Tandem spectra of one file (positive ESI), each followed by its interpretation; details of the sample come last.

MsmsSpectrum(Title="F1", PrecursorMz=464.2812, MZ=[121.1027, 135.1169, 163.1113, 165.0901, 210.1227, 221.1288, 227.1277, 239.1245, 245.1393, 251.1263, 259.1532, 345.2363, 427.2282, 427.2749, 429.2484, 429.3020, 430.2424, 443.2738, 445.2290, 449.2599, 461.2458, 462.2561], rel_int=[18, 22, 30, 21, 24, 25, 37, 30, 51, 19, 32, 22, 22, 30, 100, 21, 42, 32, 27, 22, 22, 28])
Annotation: Fragments with one fitting formula: 135.1169 C10H15+. tR 265 s.

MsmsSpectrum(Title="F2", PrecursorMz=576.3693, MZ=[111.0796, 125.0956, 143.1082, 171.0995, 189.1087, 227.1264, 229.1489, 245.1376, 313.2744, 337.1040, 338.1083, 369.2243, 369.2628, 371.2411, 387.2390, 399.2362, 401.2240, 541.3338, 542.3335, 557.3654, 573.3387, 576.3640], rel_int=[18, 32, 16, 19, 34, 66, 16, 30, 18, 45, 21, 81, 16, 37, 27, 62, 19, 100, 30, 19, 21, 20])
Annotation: Mass differences fit H2O + NH3 to 541.3338. tR 346 s.

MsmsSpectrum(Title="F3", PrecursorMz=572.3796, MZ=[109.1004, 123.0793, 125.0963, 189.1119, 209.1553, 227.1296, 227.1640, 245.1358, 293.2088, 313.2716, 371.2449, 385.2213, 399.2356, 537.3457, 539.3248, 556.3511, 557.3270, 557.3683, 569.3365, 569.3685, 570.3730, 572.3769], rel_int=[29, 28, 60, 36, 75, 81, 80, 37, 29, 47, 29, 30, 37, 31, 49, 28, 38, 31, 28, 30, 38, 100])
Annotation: Unknown. tR 364 s.

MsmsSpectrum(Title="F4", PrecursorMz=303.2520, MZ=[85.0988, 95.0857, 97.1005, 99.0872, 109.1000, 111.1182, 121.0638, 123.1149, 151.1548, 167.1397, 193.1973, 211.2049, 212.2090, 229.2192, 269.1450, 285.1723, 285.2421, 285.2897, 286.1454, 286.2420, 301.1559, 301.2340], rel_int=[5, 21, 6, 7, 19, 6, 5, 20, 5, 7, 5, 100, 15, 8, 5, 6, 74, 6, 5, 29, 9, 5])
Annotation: Tentatively the lipid MG 14:0 (C17H34O4, [M+H]+). This scan alone may not settle the call. tR 406 s.
Peak assignments: m/z 95.0857 C7H11+ | m/z 97.1005 C7H13+ | m/z 109.1000 C8H13+ loss of C9H22O4 | m/z 121.0638 C8H9O+ loss of C9H26O3 | m/z 211.2049 C14H27O+ loss of C3H8O3 | m/z 285.2421 C17H33O3+ loss of H2O

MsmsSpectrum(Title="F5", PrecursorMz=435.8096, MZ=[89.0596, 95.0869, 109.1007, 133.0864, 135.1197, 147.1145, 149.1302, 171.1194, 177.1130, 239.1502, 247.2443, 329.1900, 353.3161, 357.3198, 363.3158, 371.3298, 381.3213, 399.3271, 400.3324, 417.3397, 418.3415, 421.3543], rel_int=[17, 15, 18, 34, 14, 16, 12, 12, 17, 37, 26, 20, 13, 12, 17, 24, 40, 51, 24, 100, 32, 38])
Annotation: Fragments with one fitting formula: 133.0864 C6H13O3+, 109.1007 C8H13+, 89.0596 C4H9O2+. Possible markers: 133.0864 (polyethylene glycol unit), 89.0596 (polyethylene glycol unit). tR 446 s.

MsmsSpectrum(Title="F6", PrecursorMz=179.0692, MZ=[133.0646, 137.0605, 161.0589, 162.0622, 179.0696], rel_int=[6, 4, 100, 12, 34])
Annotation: [M+H]+ of C10H10O3; best candidate, uncertain: 4-Methoxycinnamic acid, COc1ccc(C=CC(=O)O)cc1. Likely class: Cinnamic acids and derivatives. tR 450 s.
Candidates for C10H10O3 [M+H]+, with the chance of each: 4-Methoxycinnamic acid, COc1ccc(C=CC(=O)O)cc1 (68%) | not listed (32%)
Peak assignments: m/z 133.0646 C9H9O+ loss of CH2O2 | m/z 161.0589 C10H9O2+ loss of H2O | m/z 179.0696 precursor

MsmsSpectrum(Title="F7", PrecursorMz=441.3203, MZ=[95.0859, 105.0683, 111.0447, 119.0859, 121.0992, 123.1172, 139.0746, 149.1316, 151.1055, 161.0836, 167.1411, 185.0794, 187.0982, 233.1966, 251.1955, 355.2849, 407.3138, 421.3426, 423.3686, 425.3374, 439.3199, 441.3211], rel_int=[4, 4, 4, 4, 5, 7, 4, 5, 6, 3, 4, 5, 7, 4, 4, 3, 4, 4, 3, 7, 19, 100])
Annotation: Fragments with one fitting formula: 123.1172 C9H15+, 119.0859 C9H11+, 111.0447 C6H7O2+, 95.0859 C7H11+. tR 461 s.

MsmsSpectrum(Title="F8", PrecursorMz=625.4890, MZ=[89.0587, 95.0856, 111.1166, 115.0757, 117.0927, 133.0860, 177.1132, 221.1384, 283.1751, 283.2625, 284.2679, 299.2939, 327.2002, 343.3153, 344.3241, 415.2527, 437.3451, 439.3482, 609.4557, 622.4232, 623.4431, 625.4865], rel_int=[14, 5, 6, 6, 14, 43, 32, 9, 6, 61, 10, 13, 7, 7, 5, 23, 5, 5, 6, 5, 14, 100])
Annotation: Best ion formula, uncertain: C33H69O10+. tR 472 s.
Candidates for C33H68O10 [M+H]+, with the chance of each: CCCCCCCCCCCCCCCOCCOCCOCCOCCOCCOCCOCCOCCOCCO (19%) | CC(C)(C)OCCCCCCCCCCCCCOCCOCCOCCOCCOCCOCCOCCOCCO (7%) | CCCCCCCCCCCCCOCC(CC)OCCOCCOCCOCCOCCOCCOCCOCCO (4%) | CCCCCCCCCCC(C)COCC(CC)OCCOCCOCCOCCOCCOCCOCCOCCO (4%) | not listed (66%)
Peak assignments: m/z 89.0587 C4H9O2+ | m/z 95.0856 C7H11+ | m/z 111.1166 C8H15+ | m/z 115.0757 C6H11O2+ | m/z 133.0860 C6H13O3+ | m/z 177.1132 C8H17O4+ | m/z 221.1384 C10H21O5+ | m/z 283.1751 C12H27O7+ | m/z 283.2625 C18H35O2+ | m/z 299.2939 C19H39O2+ | m/z 327.2002 C14H31O8+ | m/z 415.2527 C18H39O10+ | m/z 437.3451 C23H49O7+ loss of C10H20O3 | m/z 609.4557 C32H65O10+ loss of CH4 | m/z 625.4865 precursor

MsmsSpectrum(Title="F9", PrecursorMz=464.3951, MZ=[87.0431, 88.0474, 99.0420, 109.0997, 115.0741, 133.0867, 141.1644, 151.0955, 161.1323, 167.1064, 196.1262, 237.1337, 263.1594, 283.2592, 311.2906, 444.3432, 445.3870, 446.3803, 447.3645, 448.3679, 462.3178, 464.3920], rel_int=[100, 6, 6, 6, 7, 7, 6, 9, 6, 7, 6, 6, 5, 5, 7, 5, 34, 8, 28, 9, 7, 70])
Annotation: Fragments with one fitting formula: 161.1323 C12H17+, 141.1644 C10H21+, 87.0431 C4H7O2+. tR 512 s.

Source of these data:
Study organism: Homo sapiens
Mass spectrometer: maXis
Preparation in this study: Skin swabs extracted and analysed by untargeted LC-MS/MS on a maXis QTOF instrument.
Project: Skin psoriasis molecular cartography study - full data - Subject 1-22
